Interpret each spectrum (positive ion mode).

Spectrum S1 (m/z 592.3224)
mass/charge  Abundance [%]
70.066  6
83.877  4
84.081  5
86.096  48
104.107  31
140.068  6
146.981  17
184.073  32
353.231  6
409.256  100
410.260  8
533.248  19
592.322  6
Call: Tentatively the lipid LPC 18:1;O3 (C26H52NO10P, [M+Na]+). (p = 0.54). Retention time: 221 s.
Peak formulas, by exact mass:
- 70.066 = C4H8N+
- 84.081 = C5H10N+
- 86.096 = C5H12N+
- 104.107 = C5H14NO+
- 140.068 = C5H11NNaO2+
- 146.981 = C2H5NaO4P+
- 353.231 = C20H33O5+
- 409.256 = C21H38NaO6+
- 533.248 = C23H43NaO10P+
- 592.322 = C26H52NNaO10P+ (precursor)

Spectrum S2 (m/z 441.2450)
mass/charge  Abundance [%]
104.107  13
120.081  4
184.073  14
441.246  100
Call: Tentatively the lipid PC 11:0 (C19H38NO8P, [M+H]+). The selected precursor is its M+1 isotope peak. (p = 0.52). Retention time: 211 s.

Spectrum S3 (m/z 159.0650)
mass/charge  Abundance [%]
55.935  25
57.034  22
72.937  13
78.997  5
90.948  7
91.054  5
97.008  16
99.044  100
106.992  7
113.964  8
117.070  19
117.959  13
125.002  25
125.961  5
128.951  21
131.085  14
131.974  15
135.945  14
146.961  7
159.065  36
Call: Best ion formula, uncertain: C7H11O4+. Retention time: 215 s.

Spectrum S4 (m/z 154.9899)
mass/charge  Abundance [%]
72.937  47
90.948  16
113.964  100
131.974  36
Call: Likely inorganic or metal-containing ion. (p = 0.80). Retention time: 227 s.

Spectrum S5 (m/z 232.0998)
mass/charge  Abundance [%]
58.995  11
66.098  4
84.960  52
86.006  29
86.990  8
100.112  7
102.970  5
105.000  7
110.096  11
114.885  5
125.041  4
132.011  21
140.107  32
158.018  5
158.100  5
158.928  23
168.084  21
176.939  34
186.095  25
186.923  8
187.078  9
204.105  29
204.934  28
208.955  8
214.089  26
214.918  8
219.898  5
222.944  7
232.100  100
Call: Best ion formula, uncertain: C10H18NO3S+. (p = 0.66). Retention time: 211 s.
Peak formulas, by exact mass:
- 58.995 = C2H3S+
- 86.006 = C3H4NS+
- 86.990 = C3H3OS+
- 100.112 = C6H14N+
- 105.000 = C3H5O2S+
- 110.096 = C7H12N+
- 132.011 = C4H6NO2S+
- 140.107 = C8H14NO+
- 158.100 = C8H16NS+
- 168.084 = C9H14NS+
- 186.095 = C9H16NOS+
- 187.078 = C9H15O2S+
- 204.105 = C9H18NO2S+
- 214.089 = C10H16NO2S+
- 232.100 = C10H18NO3S+ (precursor)
Possible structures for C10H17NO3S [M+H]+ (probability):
- CCCCCC(=O)C1NC(C(=O)O)CS1 (in silico), p=17%
- none of these, p=83%

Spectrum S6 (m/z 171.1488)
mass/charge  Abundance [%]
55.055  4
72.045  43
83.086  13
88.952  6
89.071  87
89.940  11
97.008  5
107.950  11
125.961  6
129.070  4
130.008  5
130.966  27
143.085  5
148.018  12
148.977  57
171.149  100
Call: [M+H]+ of C9H18N2O; best candidate, uncertain: 3-Cyclohexyl-1,1-dimethylurea, CN(C)C(=O)NC1CCCCC1. (p = 0.60). Retention time: 218 s.
Peak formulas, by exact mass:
- 55.055 = C4H7+
- 72.045 = C3H6NO+
- 83.086 = C6H11+
- 89.071 = C3H9N2O+
- 171.149 = C9H19N2O+ (precursor)
Possible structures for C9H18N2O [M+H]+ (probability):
- 3-Cyclohexyl-1,1-dimethylurea, CN(C)C(=O)NC1CCCCC1, p=60%
- none of these, p=40%

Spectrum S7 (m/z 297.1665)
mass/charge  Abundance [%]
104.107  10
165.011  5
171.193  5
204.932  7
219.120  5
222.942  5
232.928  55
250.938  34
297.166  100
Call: Likely inorganic or metal-containing ion. This scan alone may not settle the call. (p = 0.78). Retention time: 224 s.

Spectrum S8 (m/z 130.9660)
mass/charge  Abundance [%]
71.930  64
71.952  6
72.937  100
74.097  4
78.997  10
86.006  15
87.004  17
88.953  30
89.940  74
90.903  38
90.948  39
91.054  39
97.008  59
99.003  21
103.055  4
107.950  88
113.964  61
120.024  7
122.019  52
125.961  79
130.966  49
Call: Likely iron adduct ion: FeC2H5NO2+. (p = 0.97). Retention time: 219 s.

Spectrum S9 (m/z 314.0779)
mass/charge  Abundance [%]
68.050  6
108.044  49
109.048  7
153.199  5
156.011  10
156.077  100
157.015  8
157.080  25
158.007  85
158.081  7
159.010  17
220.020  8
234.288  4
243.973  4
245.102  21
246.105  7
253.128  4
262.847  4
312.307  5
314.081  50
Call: Small ions: 156.077 C6H10N3O2+, 108.044 C6H6NO+, 68.050 C4H6N+. Retention time: 220 s.

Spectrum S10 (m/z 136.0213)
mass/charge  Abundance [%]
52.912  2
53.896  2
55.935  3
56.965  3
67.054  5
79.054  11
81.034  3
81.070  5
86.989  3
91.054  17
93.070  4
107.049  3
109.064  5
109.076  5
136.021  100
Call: Likely inorganic or metal-containing ion. This scan alone may not settle the call. (p = 0.78). Retention time: 206 s.

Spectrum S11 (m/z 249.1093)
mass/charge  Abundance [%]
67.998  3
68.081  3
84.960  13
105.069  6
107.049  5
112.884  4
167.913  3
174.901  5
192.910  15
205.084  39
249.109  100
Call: Small ions: 107.049 C7H7O+, 105.069 C8H9+. Retention time: 216 s.

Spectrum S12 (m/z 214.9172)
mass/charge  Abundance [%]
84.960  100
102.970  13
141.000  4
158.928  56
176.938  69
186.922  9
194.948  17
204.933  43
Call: Likely inorganic or metal-containing ion. (p = 0.80). Retention time: 228 s.

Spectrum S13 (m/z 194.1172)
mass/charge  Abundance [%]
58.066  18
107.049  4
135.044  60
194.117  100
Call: [M]+ of C11H16NO2; best candidate, uncertain: (4-carboxyphenyl)methyl-trimethylazanium, C[N+](C)(C)Cc1ccc(C(=O)O)cc1. (p = 0.58). Retention time: 216 s.
Peak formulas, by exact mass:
- 58.066 = C3H8N+
- 107.049 = C7H7O+
- 135.044 = C8H7O2+
- 194.117 = C11H16NO2+ (precursor)
Possible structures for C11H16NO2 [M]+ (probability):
- (4-carboxyphenyl)methyl-trimethylazanium, C[N+](C)(C)Cc1ccc(C(=O)O)cc1, p=58%
- (3-carboxyphenyl)methyl-trimethylazanium, C[N+](C)(C)Cc1cccc(C(=O)O)c1, p=6%
- none of these, p=36%

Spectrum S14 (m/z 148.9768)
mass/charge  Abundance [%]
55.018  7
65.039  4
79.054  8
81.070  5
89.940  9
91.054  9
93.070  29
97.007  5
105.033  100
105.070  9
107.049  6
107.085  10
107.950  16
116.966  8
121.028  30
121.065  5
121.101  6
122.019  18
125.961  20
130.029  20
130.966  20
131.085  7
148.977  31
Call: Likely iron adduct ion: FeC2H7NO3+. This scan alone may not settle the call. (p = 0.95). Retention time: 207 s.

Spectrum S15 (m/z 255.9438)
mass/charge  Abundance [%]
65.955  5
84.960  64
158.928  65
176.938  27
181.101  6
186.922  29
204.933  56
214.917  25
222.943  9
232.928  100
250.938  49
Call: Likely inorganic or metal-containing ion. (p = 0.80). Retention time: 212 s.

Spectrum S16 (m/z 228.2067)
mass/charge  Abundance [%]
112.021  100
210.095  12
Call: Best ion formula, uncertain: C12H26N3O+. This scan alone may not settle the call. Some main peaks are unassigned, so the spectrum may be mixed. Retention time: 205 s.

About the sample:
Source: Mus musculus
Instrument: Q Exactive
Preparation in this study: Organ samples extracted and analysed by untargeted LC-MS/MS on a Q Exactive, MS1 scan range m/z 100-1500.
Study design: Mice received a single intraperitoneal dose of ampicillin, vancomycin or PBS control, and organs were sampled 1 or 6 days later. This dataset holds non-gut and urogenital organ samples, analysed by untargeted LC-MS/MS to see how antibiotics change the metabolome across the body.
This injection: sex: female; material: thymus
Dataset: ABX 3D Mouse Plates 22-28
Tags: 3DMouse
Accession: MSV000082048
